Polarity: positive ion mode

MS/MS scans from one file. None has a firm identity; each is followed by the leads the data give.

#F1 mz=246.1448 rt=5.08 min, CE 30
strong (>30%): 86.097 [C5H12N+] 87.056 [C3H7N2O+] 110.024 [C5H4NO2+] 141.102 [C7H13N2O+] 166.086 [C9H12NO2+ (CH8N2O2 lost)] 187.108 [C8H15N2O3+ (C2H5NO lost)] 212.092 229.118 [C10H17N2O4+ (NH3 lost)]
medium (5-30%): 69.070 [C5H9+] 98.024 [C4H4NO2+] 113.107 [C6H13N2+] 132.102 [C6H14NO2+] 183.113 [C9H15N2O2+ (CH5NO2 lost)] 200.139 [C9H18N3O2+ (CH2O2 lost)]
Best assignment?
Ion C10H20N3O4+, likely [M+H]+ of C10H19N3O4; structure open. Confidence 1.00.
Possible structures for C10H19N3O4 [M+H]+ (probability): Asparaginyl-Isoleucine, CCC(C)C(NC(=O)C(N)CC(N)=O)C(=O)O, p=18%; Asn-Leu, CC(C)CC(NC(=O)C(N)CC(N)=O)C(=O)O, p=4%; none of these, p=78%

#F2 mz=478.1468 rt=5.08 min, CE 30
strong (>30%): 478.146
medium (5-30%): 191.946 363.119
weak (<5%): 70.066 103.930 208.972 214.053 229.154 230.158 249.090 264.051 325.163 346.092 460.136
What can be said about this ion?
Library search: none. Formula: undetermined. Neutral losses: H2O to 460.136.

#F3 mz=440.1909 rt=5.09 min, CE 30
strong (>30%): 440.190 [C17H31KN5O6+ (precursor)]
medium (5-30%): 70.066 [C4H8N+] 423.163 [C17H28KN4O6+ (NH3 lost)]
weak (<5%): 110.045 [C2H8NO4+] 110.049 171.016 [C4H8KN2O3+] 183.149 [C10H19N2O+] 212.103 [C9H14N3O3+] 213.087 [C9H13N2O4+] 230.113 [C9H16N3O4+] 244.128 [C10H18N3O4+] 326.146 [C13H20N5O5+]
Annotation?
Ion C17H31KN5O6+, likely [M+K]+ of C17H31N5O6; structure open. This ion alone may not settle the call. Confidence 0.89.

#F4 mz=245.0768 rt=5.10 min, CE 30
strong (>30%): 84.045 [C4H6NO+] 134.045 [C4H8NO4+]
medium (5-30%): 70.066 [C4H8N+] 74.024 [C2H4NO2+] 88.040 [C3H6NO2+] 116.034 [C4H6NO3+] 181.060 [C8H9N2O3+ (CH2O2 + H2O lost)] 199.071 [C8H11N2O4+ (CH2O2 lost)] 227.066 [C9H11N2O5+ (H2O lost)] 245.076 [C9H13N2O6+ (precursor)]
weak (<5%): 86.097 139.050 [C6H7N2O2+] 155.081 182.045 [C8H8NO4+ (CH5NO2 lost)]
Annotation?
[M+H]+ of C9H12N2O6; a weak lead is PyroGlu-Asp, O=C(O)CC(NC(=O)C1CCC(=O)N1)C(=O)O or something close to it. Confidence 0.67.
Possible structures for C9H12N2O6 [M+H]+ (probability): PyroGlu-Asp, O=C(O)CC(NC(=O)C1CCC(=O)N1)C(=O)O, p=67%; none of these, p=33%

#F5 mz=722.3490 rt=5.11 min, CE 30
strong (>30%): 722.348 [C31H53KN7O10+ (precursor)]
medium (5-30%): 480.221 705.321 [C31H50KN6O10+ (NH3 lost)]
weak (<5%): 254.054 [C8H13KN3O4+] 300.350 366.178 [C16H24N5O5+] 463.195 465.246 608.304 617.342 [C29H50KN6O6+] 633.337 [C29H50KN6O7+ (C2H3NO3 lost)]
Identity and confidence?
Ion C31H53KN7O10+, likely [M+K]+ of C31H53N7O10; structure open. This ion alone may not settle the call. Confidence 0.85.

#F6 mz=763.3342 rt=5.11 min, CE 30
strong (>30%): 70.066 [C4H8N+] 763.332 [C35H51N6O11S+ (precursor)]
medium (5-30%): 84.081 [C5H10N+] 129.102 [C6H13N2O+] 147.113 [C6H15N2O2+] 184.060 [C8H10NO4+] 212.055 [C9H10NO5+] 217.133 [C13H17N2O+] 226.155 [C11H20N3O2+] 244.165 [C11H22N3O3+] 276.053 [C10H14NO6S+] 345.111 428.180 699.334 [C34H47N6O10+ (CH4OS lost)]
Which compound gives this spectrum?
Ion C35H51N6O11S+, likely [M+H]+ of C35H50N6O11S; structure open. Confidence 0.85.

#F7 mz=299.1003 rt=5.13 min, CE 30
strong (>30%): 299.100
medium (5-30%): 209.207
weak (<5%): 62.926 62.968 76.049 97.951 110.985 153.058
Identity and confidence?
Ion formula C11H20KN2O5+; adduct and structure open. This ion alone may not settle the call.

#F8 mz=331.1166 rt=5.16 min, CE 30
strong (>30%): 331.116 [C14H20KN4O3+ (precursor)]
weak (<5%): 70.066 [C4H8N+] 83.061 [C4H7N2+] 84.045 [C4H6NO+] 86.097 [C5H12N+] 90.055 [C3H8NO2+] 129.066 [C5H9N2O2+] 196.144 [C10H18N3O+] 197.128 [C10H17N2O2+] 203.139 214.154 225.123 [C11H17N2O3+] 226.119 [C10H16N3O3+] 313.186
Annotation?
Ion C14H20KN4O3+, likely [M+K]+ of C14H20N4O3; structure open. This ion alone may not settle the call. Confidence 0.89.

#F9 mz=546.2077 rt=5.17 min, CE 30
strong (>30%): 546.207 [C22H33KN7O7+ (precursor)]
weak (<5%): 457.161 [C19H26KN6O5+ (C3H7NO2 lost)] 475.169 [C19H28KN6O6+ (C3H5NO lost)]
What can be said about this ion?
Ion C22H33KN7O7+, likely [M+K]+ of C22H33N7O7; structure open. This ion alone may not settle the call. Confidence 0.90.

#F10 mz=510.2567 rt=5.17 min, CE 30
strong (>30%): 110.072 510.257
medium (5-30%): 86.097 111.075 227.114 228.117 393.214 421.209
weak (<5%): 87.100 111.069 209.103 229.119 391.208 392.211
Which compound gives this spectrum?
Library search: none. Formula: undetermined. By mass alone: 110.072 C5H8N3+, 86.097 C5H12N+. Often a marker: 110.072 (histidine immonium), 86.097 (leucine or isoleucine immonium); isomers are possible.

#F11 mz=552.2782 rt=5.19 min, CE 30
strong (>30%): 110.071 [C5H8N3+] 227.114 552.278 [C24H38N7O8+ (precursor)]
medium (5-30%): 86.097 [C5H12N+] 185.092 [C8H13N2O3+] 209.103 213.087 [C9H13N2O4+] 463.229
weak (<5%): 138.066 156.077 [C6H10N3O2+] 298.176 397.220 435.233 534.266
Which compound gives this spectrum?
Best ion formula, uncertain: C24H38N7O8+. Confidence 0.82.

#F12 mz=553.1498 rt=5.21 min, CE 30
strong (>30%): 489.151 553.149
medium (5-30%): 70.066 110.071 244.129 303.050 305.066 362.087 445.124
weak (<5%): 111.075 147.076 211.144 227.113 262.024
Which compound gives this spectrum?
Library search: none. Formula: undetermined. By mass alone: 147.076 C5H11N2O3+, 110.071 C5H8N3+. Often a marker: 110.071 (histidine immonium); isomers are possible.

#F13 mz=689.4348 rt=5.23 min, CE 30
strong (>30%): 70.066 [C4H8N+] 110.071 [C5H8N3+] 166.061 [C7H8N3O2+] 251.150 364.234 689.434 [C34H57N8O7+ (precursor)]
medium (5-30%): 86.097 [C5H12N+] 116.071 [C5H10NO2+] 183.149 [C10H19N2O+] 211.144 [C11H19N2O2+] 223.155 229.154 [C11H21N2O3+] 234.123 [C12H16N3O2+] 574.370 [C29H48N7O5+]
What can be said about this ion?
[M+H]+ of C34H56N8O7; a weak lead is CC(C)CC(N)C(=O)NC(Cc1cnc[nH]1)C(=O)NC(CC(C)C)C(=O)N1CCCC1C(=O)NC(CC(C)C)C(=O)N1CCCC1C(=O)O or something close to it. Confidence 0.64.
Possible structures for C34H56N8O7 [M+H]+ (probability): CC(C)CC(N)C(=O)NC(Cc1cnc[nH]1)C(=O)NC(CC(C)C)C(=O)N1CCCC1C(=O)NC(CC(C)C)C(=O)N1CCCC1C(=O)O, p=64%; none of these, p=36%

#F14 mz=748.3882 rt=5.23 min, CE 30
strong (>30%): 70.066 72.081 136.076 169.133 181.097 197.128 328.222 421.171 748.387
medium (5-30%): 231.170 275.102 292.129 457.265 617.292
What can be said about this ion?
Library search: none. Formula: undetermined. By mass alone: 169.133 C9H17N2O+, 136.076 C8H10NO+. Often a marker: 136.076 (tyrosine immonium); isomers are possible.

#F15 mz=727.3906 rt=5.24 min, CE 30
strong (>30%): 727.390 [C34H56KN8O7+ (precursor)]
medium (5-30%): 630.338 [C29H49KN7O6+ (C5H7NO lost)]
weak (<5%): 70.066 [C4H8N+] 155.081 [C7H11N2O2+] 181.843 297.827 477.247 499.241 [C23H31N8O5+] 517.253 584.332 [C28H47KN7O4+] 614.306 [C28H45KN7O6+]
What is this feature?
[M+K]+ of C34H56N8O7; a weak lead is CC(C)CC(N)C(=O)NC(Cc1cnc[nH]1)C(=O)NC(CC(C)C)C(=O)N1CCCC1C(=O)NC(CC(C)C)C(=O)N1CCCC1C(=O)O or something close to it. This ion alone may not settle the call. Confidence 0.51.

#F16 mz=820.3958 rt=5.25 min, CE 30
strong (>30%): 820.395 [C35H59KN9O11+ (precursor)]
medium (5-30%): 692.337
weak (<5%): 70.066 [C4H8N+] 205.094 209.208 545.284 591.289 593.270 630.338 646.330 674.329 775.373 776.367 803.367
Identity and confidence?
Best ion formula, uncertain: C35H59KN9O11+. This ion alone may not settle the call. Confidence 0.58.

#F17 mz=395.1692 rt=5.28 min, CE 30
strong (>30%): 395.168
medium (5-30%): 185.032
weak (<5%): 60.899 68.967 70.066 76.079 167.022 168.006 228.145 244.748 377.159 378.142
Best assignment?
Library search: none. Formula candidates: C19H24N4NaO4+ 0.52. Top candidate: [M+Na]+ of C19H24N4O4. If C19H24N4NaO4+: assigned ions: 378.142 C19H21N3NaO4+, 377.159 C19H22N4NaO3+, 185.032 C8H6N2NaO2+, 70.066 C4H8N+. Neutral losses: H2O to 377.159.

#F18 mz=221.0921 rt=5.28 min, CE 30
strong (>30%): 158.060 [C10H8NO+ (CH5NO2 lost)] 175.086 [C10H11N2O+ (CH2O2 lost)]
medium (5-30%): 130.065 [C9H8N+ (C2H5NO3 lost)] 132.044 [C8H6NO+ (C3H7NO2 lost)] 157.076 [C10H9N2+ (CH2O2 + H2O lost)] 203.081 [C11H11N2O2+ (H2O lost)] 221.092 [C11H13N2O3+ (precursor)]
weak (<5%): 94.066 148.075 176.070 185.071 186.055 204.065 [C11H10NO3+ (NH3 lost)]
Best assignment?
Tentatively Oxindolylalanine, NC(CC1C(=O)Nc2ccccc21)C(=O)O (C11H12N2O3, [M+H]+). Confidence 0.64.
Possible structures for C11H12N2O3 [M+H]+ (probability): Oxindolylalanine, NC(CC1C(=O)Nc2ccccc21)C(=O)O, p=64%; O=C(O)C1CC2c3ccccc3NOC2N1, p=4%; 2-(3-amino-2-oxo-3,4-dihydro-1H-quinolin-4-yl)acetic acid, NC1C(=O)Nc2ccccc2C1CC(=O)O, p=4%; O=C(O)C1CC2(O)c3ccccc3NC2N1, p=3%; none of these, p=25%

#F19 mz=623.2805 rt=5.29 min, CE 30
strong (>30%): 623.280 [C26H44KN6O9+ (precursor)]
medium (5-30%): 524.212 [C21H35KN5O8+ (C5H9NO lost)]
weak (<5%): 155.816 478.207 506.200 [C21H33KN5O7+]
Which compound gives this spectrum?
Ion C26H44KN6O9+, likely [M+K]+ of C26H44N6O9; structure open. This ion alone may not settle the call. Confidence 0.88.

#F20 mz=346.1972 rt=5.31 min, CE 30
strong (>30%): 72.081 [C4H10N+] 201.123 [C9H17N2O3+] 229.118 [C10H17N2O4+]
medium (5-30%): 55.055 [C4H7+] 86.097 [C5H12N+] 102.055 [C4H8NO2+] 118.086 [C5H12NO2+] 132.102 [C6H14NO2+] 183.113 [C9H15N2O2+] 187.107 [C8H15N2O3+] 215.103 [C9H15N2O4+] 247.129 [C10H19N2O5+ (C5H9NO lost)] 346.197 [C15H28N3O6+ (precursor)]
weak (<5%): 169.097 [C8H13N2O2+]
Which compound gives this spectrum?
Ion C15H28N3O6+, likely [M+H]+ of C15H27N3O6; structure open. Confidence 0.98.
Possible structures for C15H27N3O6 [M+H]+ (probability): Val-Glu-Val, CC(C)C(N)C(=O)NC(CCC(=O)O)C(=O)NC(C(=O)O)C(C)C, p=28%; Glu-Val-Val, CC(C)C(NC(=O)C(NC(=O)C(N)CCC(=O)O)C(C)C)C(=O)O, p=10%; none of these, p=62%

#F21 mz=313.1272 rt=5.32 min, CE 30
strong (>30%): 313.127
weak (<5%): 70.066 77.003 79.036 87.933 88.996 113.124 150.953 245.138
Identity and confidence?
Ion formula C11H22KN4O4+; adduct and structure open. This ion alone may not settle the call.

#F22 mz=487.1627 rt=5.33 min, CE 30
strong (>30%): 487.162 [C18H32KN4O7S+ (precursor)]
weak (<5%): 70.066 [C4H8N+] 86.097 [C5H12N+] 147.076 [C5H11N2O3+] 390.108 443.136 [C16H28KN4O6S+ (C2H4O lost)]
What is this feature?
[M+K]+ of C18H32N4O7S; a weak lead is CSCCC(NC(=O)C(NC(=O)C(N)C(C)O)C(C)O)C(=O)N1CCCC1C(=O)O or something close to it. This ion alone may not settle the call. Confidence 0.50.

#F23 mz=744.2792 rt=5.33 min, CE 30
strong (>30%): 744.278 [C32H47KN7O9S+ (precursor)]
medium (5-30%): 657.247 [C29H42KN6O7S+ (C3H5NO2 lost)]
weak (<5%): 70.066 [C4H8N+] 73.026 186.065 209.201 [C13H25N2+] 466.172 529.187 611.240 639.237 [C29H40KN6O6S+] 640.221 [C29H39KN5O7S+] 682.279 [C31H45KN7O6S+ (CH2O3 lost)] 726.264
Best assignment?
Ion C32H47KN7O9S+, likely [M+K]+ of C32H47N7O9S; structure open. This ion alone may not settle the call. Confidence 0.80.

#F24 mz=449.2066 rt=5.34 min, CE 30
strong (>30%): 104.053 [C4H10NS+] 116.071 [C5H10NO2+] 185.092 [C8H13N2O3+] 247.111 [C10H19N2O3S+] 316.132 [C13H22N3O4S+]
medium (5-30%): 56.050 [C3H6N+] 70.066 [C4H8N+] 74.061 [C3H8NO+] 130.086 [C6H12NO2+] 141.066 [C6H9N2O2+] 175.108 [C7H15N2O3+] 203.102 [C8H15N2O4+] 334.143 [C13H24N3O5S+] 449.206 [C18H33N4O7S+ (precursor)]
Annotation?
[M+H]+ of C18H32N4O7S; a weak lead is CSCCC(NC(=O)C(NC(=O)C(N)C(C)O)C(C)O)C(=O)N1CCCC1C(=O)O or something close to it. Confidence 0.56.
Possible structures for C18H32N4O7S [M+H]+ (probability): CSCCC(NC(=O)C(NC(=O)C(N)C(C)O)C(C)O)C(=O)N1CCCC1C(=O)O, p=56%; none of these, p=44%

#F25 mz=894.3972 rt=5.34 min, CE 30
strong (>30%): 894.396 [C37H61KN9O14+ (precursor)]
weak (<5%): 507.195 535.192 620.280 666.288 681.285 719.350 748.330 765.355 [C32H54KN8O11+] 877.369 [C37H58KN8O14+ (NH3 lost)]
Annotation?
Ion C37H61KN9O14+, likely [M+K]+ of C37H61N9O14; structure open. This ion alone may not settle the call. Confidence 0.83.

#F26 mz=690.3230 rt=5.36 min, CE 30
strong (>30%): 690.322 [C33H45N7NaO8+ (precursor)]
medium (5-30%): 628.324 [C32H43N7NaO5+ (CH2O3 lost)] 672.311 [C33H43N7NaO7+ (H2O lost)] 673.296 [C33H42N6NaO8+ (NH3 lost)]
weak (<5%): 352.128 377.158 571.262 [C26H38N5NaO8+•] 572.247 589.274 [C29H38N6NaO6+] 629.269 [C31H38N6NaO7+ (C2H7NO lost)]
Which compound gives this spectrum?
Best ion formula, uncertain: C33H45N7NaO8+. Confidence 0.58.

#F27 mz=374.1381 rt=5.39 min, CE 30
strong (>30%): 70.066 [C4H8N+] 166.053 [C5H12NO3S+] 181.097 [C9H13N2O2+] 374.138 [C15H24N3O6S+ (precursor)]
medium (5-30%): 56.050 [C3H6N+] 74.024 [C2H4NO2+] 75.027 84.045 [C4H6NO+] 102.055 [C4H8NO2+] 149.027 [C5H9O3S+] 207.100 209.092 [C10H13N2O3+] 263.106 [C10H19N2O4S+]
weak (<5%): 191.081 [C10H11N2O2+]
Annotation?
Ion C15H24N3O6S+, likely [M+H]+ of C15H23N3O6S; structure open. Confidence 0.88.
Possible structures (probability): CS(=O)CCC(NC(=O)C1CCCN1C(=O)C1CCC(=O)N1)C(=O)O as [M+H]+ (in silico), p=9%; CS(=O)CCC(NC(=O)C1CCCN1C(=O)C(N)CCC(=O)O)C(=O)O as [M+H-H2O]+ (in silico), p=7%; none of these, p=84%

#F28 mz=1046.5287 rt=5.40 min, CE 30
strong (>30%): 1046.528 [C46H77KN11O14+ (precursor)]
medium (5-30%): 957.516 [C44H74KN10O11+ (C2H3NO3 lost)] 1029.502 [C46H74KN10O14+ (NH3 lost)]
weak (<5%): 480.222 577.275 605.271 690.360 789.427 931.500 [C42H72KN10O11+] 932.482 941.523 [C44H74KN10O10+] 957.414 985.515 [C45H74KN10O12+ (CH3NO2 lost)] 1028.514
Best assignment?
Ion C46H77KN11O14+, likely [M+K]+ of C46H77N11O14; structure open. This ion alone may not settle the call. Confidence 0.82.

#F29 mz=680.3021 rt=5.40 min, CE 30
strong (>30%): 680.301 [C28H47KN7O10+ (precursor)]
medium (5-30%): 581.233 [C23H38KN6O9+ (C5H9NO lost)]
weak (<5%): 70.066 [C4H8N+] 170.071 [C10H8N3+] 183.149 209.208 406.185 452.192 535.227 [C22H36KN6O7+] 563.223 [C23H36KN6O8+] 581.180
Annotation?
Ion C28H47KN7O10+, likely [M+K]+ of C28H47N7O10; structure open. This ion alone may not settle the call. Confidence 0.85.
